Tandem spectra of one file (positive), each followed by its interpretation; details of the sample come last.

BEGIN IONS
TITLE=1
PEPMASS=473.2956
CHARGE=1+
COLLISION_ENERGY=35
177.1123 100 C8H17O4+
385.2443 91 C17H37O9+ loss of C4H8O2
147.1017 75 C7H15O3+
309.1909 49 C14H29O7+
191.1279 35 C9H19O4+
429.2701 30 C19H41O10+ loss of C2H4O
409.2628 27
353.2146 25
240.2225 19
367.2334 18 C17H35O8+
END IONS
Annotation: Ion C21H45O11+, likely [M+H]+ of C21H44O11; structure open. tR 45.0 min.
Structure candidates for C21H44O11 [M+H]+, most likely first: COCCOCCOCCOCCOCCOCCOCCOCCOCCOCCO, p=0.38; OCCCOCCOCCOCCOCCOCCOCCOCCOCCOCCO (in silico), p=0.04; none of these, p=0.58

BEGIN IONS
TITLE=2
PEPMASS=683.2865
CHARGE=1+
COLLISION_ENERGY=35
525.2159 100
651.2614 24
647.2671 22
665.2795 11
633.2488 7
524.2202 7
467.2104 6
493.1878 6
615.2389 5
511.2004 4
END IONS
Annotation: Neutral losses: CH4O to 651.2614, 2 H2O to 647.2671. Candidate ion formulas, none certain: C28H47N2O17+ (84% of fragment height). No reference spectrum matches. tR 48.1 min.

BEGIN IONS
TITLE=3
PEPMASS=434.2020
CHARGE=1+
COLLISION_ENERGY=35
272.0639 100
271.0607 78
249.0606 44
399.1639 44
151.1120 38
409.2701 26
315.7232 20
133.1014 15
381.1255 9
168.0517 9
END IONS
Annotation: Neutral losses: H2O + NH3 to 399.1639. No formula scored well. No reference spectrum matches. tR 48.2 min.

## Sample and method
Listed for the study as a whole: Petroselinum crispum, blank sample
MS platform: LTQ-FT (Thermo Fisher Scientific)
Sample metadata: cultivar: Paramount; organism: Petroselinum crispum; treatment: greenhouse grown, 15N labeled; tissue: shoot
Project: LC-MS analysis of parsley
